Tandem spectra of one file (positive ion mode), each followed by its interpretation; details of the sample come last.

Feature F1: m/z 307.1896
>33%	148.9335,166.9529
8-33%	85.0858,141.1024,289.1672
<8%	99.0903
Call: The ion is C18H27O4+. This scan alone may not settle the call. Much of the strong signal is not assigned to this ion. Observed at 2870 s.

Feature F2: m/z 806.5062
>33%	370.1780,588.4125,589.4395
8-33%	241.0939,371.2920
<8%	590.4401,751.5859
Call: [M+Na]+ of C48H69N3O6; best candidate, uncertain: Irganox 3114, CC(C)(C)c1cc(Cn2c(=O)n(Cc3cc(C(C)(C)C)c(O)c(C(C)(C)C)c3)c(=O)n(Cc3cc(C(C)(C)C)c(O)c(C(C)(C)C)c3)c2=O)cc(C(C)(C)C)c1O. Likely class: Benzene and substituted derivatives. This scan alone may not settle the call. (p = 0.64). Observed at 2808 s.
Candidates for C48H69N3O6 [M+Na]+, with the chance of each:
- Irganox 3114, CC(C)(C)c1cc(Cn2c(=O)n(Cc3cc(C(C)(C)C)c(O)c(C(C)(C)C)c3)c(=O)n(Cc3cc(C(C)(C)C)c(O)c(C(C)(C)C)c3)c2=O)cc(C(C)(C)C)c1O, p=0.64
- other, p=0.36
Peaks:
- m/z 241.0939 C12H14N2NaO2+
- m/z 370.1780 C23H25NNaO2+
- m/z 371.2920 C23H40NaO2+
- m/z 588.4125 C35H55N3NaO3+

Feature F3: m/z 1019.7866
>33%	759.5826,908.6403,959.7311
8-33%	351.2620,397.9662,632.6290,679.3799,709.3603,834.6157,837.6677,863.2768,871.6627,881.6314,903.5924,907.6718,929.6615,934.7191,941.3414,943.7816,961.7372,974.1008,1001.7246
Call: Ion formula probably C59H107N2O11+. This ion alone may not settle the call. Observed at 2971 s.

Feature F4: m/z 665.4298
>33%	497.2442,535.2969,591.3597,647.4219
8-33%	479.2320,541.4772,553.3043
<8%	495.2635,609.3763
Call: Neutral losses: H2O to 647.4219. Candidate ion formulas, none certain: C43H57N2O4+ (score 0.75, explains 74%). The first would be C43H56N2O4 as [M+H]+. If C43H57N2O4+: fragments: 647.4219 C43H55N2O3+, 591.3597 C39H47N2O3+, 553.3043 C35H41N2O4+, 535.2969 C35H39N2O3+, 497.2442 C31H33N2O4+, 495.2635 C32H35N2O3+, 479.2320 C31H31N2O3+. Observed at 2794 s.

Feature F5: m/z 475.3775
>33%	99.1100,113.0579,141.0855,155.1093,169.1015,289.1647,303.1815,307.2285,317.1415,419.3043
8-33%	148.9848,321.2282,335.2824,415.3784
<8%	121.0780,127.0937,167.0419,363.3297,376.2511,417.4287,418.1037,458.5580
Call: The ion is C30H51O4+. This scan alone may not settle the call. Much of the strong signal is not assigned to this ion. Observed at 3092 s.

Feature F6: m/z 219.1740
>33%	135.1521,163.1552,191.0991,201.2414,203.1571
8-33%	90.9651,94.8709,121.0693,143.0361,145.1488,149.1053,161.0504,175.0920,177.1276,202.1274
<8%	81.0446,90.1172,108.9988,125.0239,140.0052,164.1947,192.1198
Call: Neutral losses: C3H6 to 177.1276. Observed at 2800 s.

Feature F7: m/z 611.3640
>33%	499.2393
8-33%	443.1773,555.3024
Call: Ion formula probably C40H52O3P+. Likely class: Benzene and substituted derivatives. (p = 0.66). Observed at 2915 s.
Candidates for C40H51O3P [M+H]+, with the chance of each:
- CC(C)(C)c1ccc(OP(Oc2ccc(-c3ccccc3)cc2)Oc2ccc(C(C)(C)C)cc2C(C)(C)C)c(C(C)(C)C)c1 (in silico), p=0.10
- other, p=0.90
Peaks:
- m/z 443.1773 C28H28O3P+
- m/z 499.2393 C32H36O3P+
- m/z 555.3024 C36H44O3P+ (loss of C4H8)

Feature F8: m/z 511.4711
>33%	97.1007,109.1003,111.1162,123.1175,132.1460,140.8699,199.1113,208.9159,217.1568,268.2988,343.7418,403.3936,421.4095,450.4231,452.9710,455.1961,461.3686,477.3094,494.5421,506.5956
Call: Ion formula probably C32H63O4+. This scan alone may not settle the call. Observed at 3053 s.

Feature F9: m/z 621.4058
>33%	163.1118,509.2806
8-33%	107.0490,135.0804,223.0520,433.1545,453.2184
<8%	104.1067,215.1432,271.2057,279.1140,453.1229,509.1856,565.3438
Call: Fragments with one fitting formula: 163.1118 C11H15O+, 135.0804 C9H11O+, 107.0490 C7H7O+. Observed at 3032 s.

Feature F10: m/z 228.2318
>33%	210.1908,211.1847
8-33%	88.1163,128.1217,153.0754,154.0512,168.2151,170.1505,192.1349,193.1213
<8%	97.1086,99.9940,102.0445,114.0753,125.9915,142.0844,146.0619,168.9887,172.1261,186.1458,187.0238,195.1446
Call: Ion formula probably C14H30NO+. Observed at 2936 s.

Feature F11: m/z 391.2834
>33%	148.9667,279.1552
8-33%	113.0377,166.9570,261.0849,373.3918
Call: Ion formula probably C24H39O4+. Much of the strong signal is not assigned to this ion. Observed at 3098 s.

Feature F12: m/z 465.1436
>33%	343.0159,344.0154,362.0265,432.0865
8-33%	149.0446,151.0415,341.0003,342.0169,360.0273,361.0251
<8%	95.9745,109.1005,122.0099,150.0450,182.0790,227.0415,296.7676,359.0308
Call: Fragments with one fitting formula: 149.0446 C5H9O5+, 109.1005 C8H13+. Observed at 3020 s.

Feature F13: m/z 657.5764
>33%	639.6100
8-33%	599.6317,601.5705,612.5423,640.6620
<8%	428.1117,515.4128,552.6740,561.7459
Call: Reads as inorganic or metal-containing ion. (p = 0.65). Observed at 3083 s.

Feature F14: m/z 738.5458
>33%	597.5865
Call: Ion formula probably C40H77NNaO9+. This ion alone may not settle the call. Observed at 3073 s.

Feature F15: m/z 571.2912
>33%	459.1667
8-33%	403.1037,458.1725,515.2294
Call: [M+Na]+ of C27H50O7P2; best candidate, uncertain: Belfosdil, CCCCOP(=O)(CC(CCOc1ccccc1)CP(=O)(OCCCC)OCCCC)OCCCC. Likely class: Organic phosphonic acids and derivatives. (p = 0.57). Observed at 2905 s.
Candidates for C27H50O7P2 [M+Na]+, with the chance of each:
- Belfosdil, CCCCOP(=O)(CC(CCOc1ccccc1)CP(=O)(OCCCC)OCCCC)OCCCC, p=0.57
- other, p=0.43
Peaks:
- m/z 403.1037 C15H26NaO7P2+
- m/z 459.1667 C19H34NaO7P2+
- m/z 515.2294 C23H42NaO7P2+ (loss of C4H8)

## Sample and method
Source: Homo sapiens
Acquired on: LTQ Orbitrap Velos
Study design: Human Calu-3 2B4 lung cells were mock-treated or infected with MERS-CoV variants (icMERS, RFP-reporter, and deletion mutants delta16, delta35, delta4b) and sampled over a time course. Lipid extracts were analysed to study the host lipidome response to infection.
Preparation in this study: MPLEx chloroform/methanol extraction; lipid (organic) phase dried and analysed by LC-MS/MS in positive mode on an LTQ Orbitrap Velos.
Material: Calu-3 2B4 cells
Treatment: MERS-CoV expressing RFP infection
Time: 18 hours
Method: lipidomics, positive mode
Dataset: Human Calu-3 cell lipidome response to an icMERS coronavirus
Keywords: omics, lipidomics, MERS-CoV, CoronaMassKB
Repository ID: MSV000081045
